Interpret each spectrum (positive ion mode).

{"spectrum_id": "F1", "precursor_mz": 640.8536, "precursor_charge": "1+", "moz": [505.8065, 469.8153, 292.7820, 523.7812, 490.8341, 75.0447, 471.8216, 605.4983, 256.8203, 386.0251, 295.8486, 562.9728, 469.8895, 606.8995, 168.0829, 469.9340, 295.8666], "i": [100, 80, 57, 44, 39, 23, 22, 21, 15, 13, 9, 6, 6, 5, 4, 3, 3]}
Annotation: Reads as inorganic or metal-containing ion. (p = 0.65). Retention time: 2.3 min.

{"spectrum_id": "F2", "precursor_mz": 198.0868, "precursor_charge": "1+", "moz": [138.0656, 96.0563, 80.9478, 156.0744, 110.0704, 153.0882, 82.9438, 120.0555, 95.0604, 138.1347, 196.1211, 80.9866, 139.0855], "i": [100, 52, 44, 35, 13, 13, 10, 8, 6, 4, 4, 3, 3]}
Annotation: Likely formula C8H11N3O3 ([M+H]+, ion C8H12N3O3+). A better scan would help confirm this. (p = 0.84). Retention time: 2.0 min.
Fragment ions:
- 95.0604 C5H7N2+ (C3H5NO3 lost)
- 96.0563 C4H6N3+ (C4H6O3 lost)
- 110.0704 C5H8N3+ (C3H4O3 lost)
- 120.0555 C6H6N3+ (C2H6O3 lost)
- 138.0656 C6H8N3O+ (C2H4O2 lost)

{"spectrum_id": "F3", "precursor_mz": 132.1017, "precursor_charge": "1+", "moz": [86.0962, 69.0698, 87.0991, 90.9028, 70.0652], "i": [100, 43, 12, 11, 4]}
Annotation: [M+H]+ of C6H13NO2; probably Isoleucine, CCC(C)C(N)C(=O)O or a near isomer. Likely class: Carboxylic acids and derivatives. (p = 0.82). Retention time: 2.0 min.
Candidates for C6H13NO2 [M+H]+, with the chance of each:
- Isoleucine, CCC(C)C(N)C(=O)O (0.82)
- something else (0.18)
Fragment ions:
- 69.0698 C5H9+ (CH5NO2 lost)
- 86.0962 C5H12N+ (CH2O2 lost)

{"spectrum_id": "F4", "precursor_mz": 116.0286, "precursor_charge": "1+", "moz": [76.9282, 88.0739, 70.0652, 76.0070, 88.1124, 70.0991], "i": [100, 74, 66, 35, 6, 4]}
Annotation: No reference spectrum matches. No confident formula. Retention time: 2.3 min.

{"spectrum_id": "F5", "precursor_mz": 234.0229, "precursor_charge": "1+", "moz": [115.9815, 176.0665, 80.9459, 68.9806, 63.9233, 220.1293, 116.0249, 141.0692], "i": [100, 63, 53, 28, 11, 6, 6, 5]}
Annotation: Reads as inorganic or metal-containing ion. (p = 0.65). Retention time: 2.1 min.

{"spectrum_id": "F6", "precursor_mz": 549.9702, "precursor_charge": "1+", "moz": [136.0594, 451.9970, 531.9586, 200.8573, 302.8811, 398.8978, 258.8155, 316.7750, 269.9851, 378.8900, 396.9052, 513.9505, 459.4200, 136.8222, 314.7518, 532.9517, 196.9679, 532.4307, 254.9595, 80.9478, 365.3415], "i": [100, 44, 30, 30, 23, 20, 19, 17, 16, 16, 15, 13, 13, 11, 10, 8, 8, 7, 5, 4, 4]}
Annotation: Tentative composition C17H13BrN9O4S2+. Retention time: 2.3 min.

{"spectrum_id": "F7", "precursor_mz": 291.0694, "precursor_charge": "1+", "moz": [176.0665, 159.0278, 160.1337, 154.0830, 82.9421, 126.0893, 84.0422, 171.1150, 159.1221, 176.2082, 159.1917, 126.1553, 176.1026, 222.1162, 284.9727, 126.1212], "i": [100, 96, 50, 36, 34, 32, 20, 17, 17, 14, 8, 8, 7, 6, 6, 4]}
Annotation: [M+Na]+ of C10H12N4O5, probably Inosine, O=c1nc[nH]c2c1ncn2C1OC(CO)C(O)C1O. Likely class: Purine nucleosides. A better scan would help confirm this. (p = 0.77). Retention time: 2.2 min.
Candidates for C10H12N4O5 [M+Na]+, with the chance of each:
- Inosine, O=c1nc[nH]c2c1ncn2C1OC(CO)C(O)C1O (0.77)
- Allopurinol riboside, OCC1OC(n2ncc3c(O)ncnc32)C(O)C1O (0.03)
- something else (0.20)
Fragment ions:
- 84.0422 C2H7NNaO+
- 159.0278 C5H4N4NaO+ (C5H8O4 lost)
- 176.0665 C5H10N3O4+ (C5H2NNaO lost)

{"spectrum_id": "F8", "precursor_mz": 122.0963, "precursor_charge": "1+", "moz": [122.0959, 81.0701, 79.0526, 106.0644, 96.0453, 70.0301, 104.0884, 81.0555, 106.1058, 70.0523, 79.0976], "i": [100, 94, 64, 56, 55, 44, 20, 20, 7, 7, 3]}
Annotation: The ion is C8H12N+. Retention time: 2.0 min.

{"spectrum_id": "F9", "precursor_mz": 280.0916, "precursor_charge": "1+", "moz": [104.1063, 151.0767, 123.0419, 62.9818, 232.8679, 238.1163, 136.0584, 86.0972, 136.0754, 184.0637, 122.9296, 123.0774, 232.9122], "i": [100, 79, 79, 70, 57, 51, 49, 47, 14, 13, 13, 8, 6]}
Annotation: [M+Na]+ of C8H20NO6P; best candidate, uncertain: Glycero-3-phosphocholine, C[N+](C)(C)CCOP(=O)([O-])OCC(O)CO. Retention time: 2.0 min.

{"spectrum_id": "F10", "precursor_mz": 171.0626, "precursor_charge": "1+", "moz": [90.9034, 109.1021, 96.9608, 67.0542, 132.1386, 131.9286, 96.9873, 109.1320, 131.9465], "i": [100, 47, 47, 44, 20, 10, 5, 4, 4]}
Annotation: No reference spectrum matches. No confident formula. Retention time: 1.9 min.

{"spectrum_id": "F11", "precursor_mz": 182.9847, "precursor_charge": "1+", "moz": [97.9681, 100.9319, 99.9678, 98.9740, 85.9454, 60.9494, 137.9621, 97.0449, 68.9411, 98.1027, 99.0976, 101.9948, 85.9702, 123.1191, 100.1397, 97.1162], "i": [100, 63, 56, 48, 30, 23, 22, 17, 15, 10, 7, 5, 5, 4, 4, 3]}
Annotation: Reads as inorganic or metal-containing ion. (p = 0.65). Retention time: 2.1 min.

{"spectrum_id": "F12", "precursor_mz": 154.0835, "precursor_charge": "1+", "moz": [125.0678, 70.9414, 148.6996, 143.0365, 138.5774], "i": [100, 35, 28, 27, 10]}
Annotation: Tentative composition C6H13NNaO2+. A better scan would help confirm this. Much of the strong signal is not assigned to this ion. Retention time: 2.0 min.

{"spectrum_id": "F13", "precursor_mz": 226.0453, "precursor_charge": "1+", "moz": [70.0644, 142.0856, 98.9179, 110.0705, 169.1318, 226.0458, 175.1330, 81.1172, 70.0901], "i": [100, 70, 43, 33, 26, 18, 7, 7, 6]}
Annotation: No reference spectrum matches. No confident formula. Retention time: 1.9 min.

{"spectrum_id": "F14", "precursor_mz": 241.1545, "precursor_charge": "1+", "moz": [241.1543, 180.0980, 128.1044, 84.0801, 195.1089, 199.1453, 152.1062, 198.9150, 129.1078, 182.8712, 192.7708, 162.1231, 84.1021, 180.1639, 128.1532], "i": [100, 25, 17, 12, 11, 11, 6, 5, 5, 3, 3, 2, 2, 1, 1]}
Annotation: Tentative composition C12H21N2O3+. A better scan would help confirm this. Retention time: 2.2 min.

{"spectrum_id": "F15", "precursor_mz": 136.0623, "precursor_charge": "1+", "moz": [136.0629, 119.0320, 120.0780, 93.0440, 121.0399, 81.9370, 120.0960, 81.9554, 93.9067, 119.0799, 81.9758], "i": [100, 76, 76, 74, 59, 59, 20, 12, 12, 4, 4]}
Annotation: Tentative composition C5H6N5+. A better scan would help confirm this. Retention time: 2.1 min.

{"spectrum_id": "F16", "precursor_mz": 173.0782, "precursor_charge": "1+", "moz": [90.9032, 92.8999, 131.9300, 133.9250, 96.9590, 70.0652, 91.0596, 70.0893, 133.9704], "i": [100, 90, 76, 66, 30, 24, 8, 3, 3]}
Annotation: Reads as inorganic or metal-containing ion. (p = 0.80). Retention time: 2.2 min.

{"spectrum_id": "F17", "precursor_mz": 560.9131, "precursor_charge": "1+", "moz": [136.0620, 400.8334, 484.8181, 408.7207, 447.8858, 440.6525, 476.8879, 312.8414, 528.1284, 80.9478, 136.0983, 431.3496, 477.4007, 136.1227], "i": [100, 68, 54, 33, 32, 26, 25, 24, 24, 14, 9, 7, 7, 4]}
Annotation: Reads as inorganic or metal-containing ion. (p = 0.65). Retention time: 2.3 min.

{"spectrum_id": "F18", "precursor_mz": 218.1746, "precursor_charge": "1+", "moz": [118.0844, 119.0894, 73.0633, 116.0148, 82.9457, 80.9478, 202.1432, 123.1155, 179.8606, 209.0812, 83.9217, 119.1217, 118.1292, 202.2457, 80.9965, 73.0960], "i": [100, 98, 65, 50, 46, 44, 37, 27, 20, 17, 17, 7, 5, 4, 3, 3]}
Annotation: Tentative composition C11H24NO3+. Much of the strong signal is not assigned to this ion. Retention time: 1.9 min.

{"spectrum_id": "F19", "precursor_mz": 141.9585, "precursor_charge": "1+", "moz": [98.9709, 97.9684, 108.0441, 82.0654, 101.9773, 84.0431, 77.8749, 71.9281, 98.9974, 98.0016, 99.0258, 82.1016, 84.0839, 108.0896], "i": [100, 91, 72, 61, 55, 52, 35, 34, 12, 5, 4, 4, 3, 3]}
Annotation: Reads as inorganic or metal-containing ion. A better scan would help confirm this. (p = 0.77). Retention time: 2.1 min.

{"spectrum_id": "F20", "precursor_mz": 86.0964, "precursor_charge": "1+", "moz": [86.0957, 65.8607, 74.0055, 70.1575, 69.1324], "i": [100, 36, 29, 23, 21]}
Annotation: Tentative composition C5H12N+. A better scan would help confirm this. Much of the strong signal is not assigned to this ion. Retention time: 2.0 min.

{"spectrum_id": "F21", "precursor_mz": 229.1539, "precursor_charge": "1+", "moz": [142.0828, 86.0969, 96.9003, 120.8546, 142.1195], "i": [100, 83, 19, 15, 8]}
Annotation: Likely formula C11H20N2O3 ([M+H]+, ion C11H21N2O3+). Much of the strong signal is not assigned to this ion. Retention time: 2.0 min.

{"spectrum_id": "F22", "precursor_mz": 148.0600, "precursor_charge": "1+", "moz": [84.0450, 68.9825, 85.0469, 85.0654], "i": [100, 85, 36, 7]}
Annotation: [M+H]+ of C5H9NO4; best candidate, uncertain: glutamic acid, NC(CCC(=O)O)C(=O)O. Much of the strong signal is not assigned to this ion. Retention time: 2.1 min.

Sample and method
Species: Homo sapiens
Instrument: 6540 Q-TOF LC/MS
This injection: material: MAIT cells (CD161+ TCR Va7.2+), intracellular extract; time: 16 h; treatment: unstimulated control
Study: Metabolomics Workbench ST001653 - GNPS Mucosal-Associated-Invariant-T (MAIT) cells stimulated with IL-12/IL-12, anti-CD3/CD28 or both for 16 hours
